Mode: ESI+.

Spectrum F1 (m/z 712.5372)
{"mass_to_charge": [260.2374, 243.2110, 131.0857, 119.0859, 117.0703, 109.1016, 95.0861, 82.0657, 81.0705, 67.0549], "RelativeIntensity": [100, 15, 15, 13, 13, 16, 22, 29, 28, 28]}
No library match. Formula: undetermined. Small ions: 109.1016 C8H13+, 95.0861 C7H11+, 82.0657 C5H8N+, 81.0705 C6H9+, 67.0549 C5H7+. RT 8.0 min.

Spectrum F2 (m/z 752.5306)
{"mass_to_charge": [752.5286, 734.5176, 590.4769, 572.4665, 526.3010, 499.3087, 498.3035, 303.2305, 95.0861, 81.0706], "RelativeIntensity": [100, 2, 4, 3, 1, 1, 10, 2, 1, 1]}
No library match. Formula: undetermined. Small ions: 95.0861 C7H11+, 81.0706 C6H9+. RT 8.0 min.

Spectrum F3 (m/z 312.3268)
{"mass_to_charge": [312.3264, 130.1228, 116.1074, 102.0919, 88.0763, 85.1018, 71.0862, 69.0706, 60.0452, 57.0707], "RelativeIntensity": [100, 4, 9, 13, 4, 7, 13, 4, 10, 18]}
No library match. Formula: undetermined. Small ions: 116.1074 C6H14NO+, 102.0919 C5H12NO+, 88.0763 C4H10NO+, 85.1018 C6H13+, 71.0862 C5H11+. RT 8.0 min.

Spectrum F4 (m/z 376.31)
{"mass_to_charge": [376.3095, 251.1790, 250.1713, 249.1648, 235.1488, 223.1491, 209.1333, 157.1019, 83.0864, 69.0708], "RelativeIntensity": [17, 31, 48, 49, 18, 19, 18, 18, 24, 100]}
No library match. Formula: undetermined. Small ions: 157.1019 C12H13+. RT 8.0 min.

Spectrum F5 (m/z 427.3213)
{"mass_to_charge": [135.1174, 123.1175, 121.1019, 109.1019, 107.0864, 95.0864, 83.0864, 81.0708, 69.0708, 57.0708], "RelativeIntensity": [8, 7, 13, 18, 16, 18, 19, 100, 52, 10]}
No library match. Formula: undetermined. Small ions: 123.1175 C9H15+, 109.1019 C8H13+, 107.0864 C8H11+, 95.0864 C7H11+. RT 8.0 min.

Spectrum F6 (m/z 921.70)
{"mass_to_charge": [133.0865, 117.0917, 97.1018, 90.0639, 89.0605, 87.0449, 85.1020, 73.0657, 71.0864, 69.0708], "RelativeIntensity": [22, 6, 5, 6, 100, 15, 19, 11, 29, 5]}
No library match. Formula: undetermined. Small ions: 133.0865 C6H13O3+, 117.0917 C6H13O2+, 89.0605 C4H9O2+, 87.0449 C4H7O2+, 85.1020 C6H13+. Often a marker: 133.0865 (polyethylene glycol unit), 89.0605 (polyethylene glycol unit); isomers are possible. RT 8.1 min.

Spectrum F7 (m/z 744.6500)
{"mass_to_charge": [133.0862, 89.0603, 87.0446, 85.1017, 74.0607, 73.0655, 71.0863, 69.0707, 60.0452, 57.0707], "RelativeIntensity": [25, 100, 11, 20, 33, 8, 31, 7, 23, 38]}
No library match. Formula: undetermined. Small ions: 133.0862 C6H13O3+, 89.0603 C4H9O2+, 85.1017 C6H13+, 74.0607 C3H8NO+, 71.0863 C5H11+. Often a marker: 133.0862 (polyethylene glycol unit), 89.0603 (polyethylene glycol unit); isomers are possible. RT 8.1 min.

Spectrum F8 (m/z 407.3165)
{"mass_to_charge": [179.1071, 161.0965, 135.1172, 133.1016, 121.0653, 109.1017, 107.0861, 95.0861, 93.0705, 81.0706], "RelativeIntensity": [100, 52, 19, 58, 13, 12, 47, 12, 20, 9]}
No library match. Formula: undetermined. Small ions: 133.1016 C10H13+, 121.0653 C8H9O+, 109.1017 C8H13+, 107.0861 C8H11+, 93.0705 C7H9+. RT 8.2 min.

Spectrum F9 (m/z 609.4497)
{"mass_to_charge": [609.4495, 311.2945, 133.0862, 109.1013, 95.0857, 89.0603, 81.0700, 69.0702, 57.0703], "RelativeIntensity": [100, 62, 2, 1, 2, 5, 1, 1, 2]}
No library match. Formula: undetermined. Small ions: 89.0603 C4H9O2+. RT 8.3 min.

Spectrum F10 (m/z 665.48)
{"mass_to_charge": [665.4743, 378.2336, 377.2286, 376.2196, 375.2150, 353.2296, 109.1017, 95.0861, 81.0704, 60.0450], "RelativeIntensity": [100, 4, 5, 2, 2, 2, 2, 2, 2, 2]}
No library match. Formula: undetermined. Small ions: 109.1017 C8H13+, 95.0861 C7H11+, 81.0704 C6H9+, 60.0450 C2H6NO+. RT 8.5 min.

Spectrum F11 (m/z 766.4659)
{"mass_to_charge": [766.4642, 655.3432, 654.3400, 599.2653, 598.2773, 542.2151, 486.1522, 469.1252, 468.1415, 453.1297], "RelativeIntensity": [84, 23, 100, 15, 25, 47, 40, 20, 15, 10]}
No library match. Formula: undetermined. RT 8.5 min.

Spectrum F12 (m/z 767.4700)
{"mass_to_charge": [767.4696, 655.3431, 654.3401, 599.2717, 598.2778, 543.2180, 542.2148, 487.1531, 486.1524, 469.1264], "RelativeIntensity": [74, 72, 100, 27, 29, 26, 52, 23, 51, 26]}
Likely Iscotrizinol, CCCCC(CC)COC(=O)c1ccc(Nc2nc(Nc3ccc(C(=O)NC(C)(C)C)cc3)nc(Nc3ccc(C(=O)OCC(CC)CCCC)cc3)n2)cc1 or a close isomer (C44H59N7O5, [M+H]+). Class: Benzene and substituted derivatives. What was isolated is the M+1 isotope of that ion. (p = 0.90). RT 8.5 min.

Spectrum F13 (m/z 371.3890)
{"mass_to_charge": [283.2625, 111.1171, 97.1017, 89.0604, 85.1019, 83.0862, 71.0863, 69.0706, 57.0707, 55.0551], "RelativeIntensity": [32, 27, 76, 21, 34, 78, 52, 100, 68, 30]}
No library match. Formula: undetermined. Small ions: 97.1017 C7H13+, 85.1019 C6H13+, 83.0862 C6H11+, 71.0863 C5H11+, 69.0706 C5H9+. RT 8.5 min.

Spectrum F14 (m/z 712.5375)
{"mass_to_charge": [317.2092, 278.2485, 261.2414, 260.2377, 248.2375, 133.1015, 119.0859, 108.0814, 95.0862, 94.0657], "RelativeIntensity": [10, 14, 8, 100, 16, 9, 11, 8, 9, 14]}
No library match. Formula: undetermined. Small ions: 133.1015 C10H13+, 119.0859 C9H11+, 108.0814 C7H10N+, 95.0862 C7H11+, 94.0657 C6H8N+. RT 8.6 min.

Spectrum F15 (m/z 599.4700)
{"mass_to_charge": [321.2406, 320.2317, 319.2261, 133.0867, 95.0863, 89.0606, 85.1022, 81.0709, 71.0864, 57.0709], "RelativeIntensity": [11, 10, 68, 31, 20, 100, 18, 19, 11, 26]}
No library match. Formula: undetermined. Small ions: 133.0867 C6H13O3+, 95.0863 C7H11+. Often a marker: 133.0867 (polyethylene glycol unit); isomers are possible. RT 8.7 min.

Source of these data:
Source: Euphorbiaceae
Instrument: Q-Exactive Plus
Preparation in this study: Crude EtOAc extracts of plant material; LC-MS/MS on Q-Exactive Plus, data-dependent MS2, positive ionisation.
Setting: New Caledonia
Material: plant crude extract
Extract: ethyl acetate
Method: Q-Exactive Plus, ddMS2, positive mode
Title: New Caledonian Euphorbiaceae part2
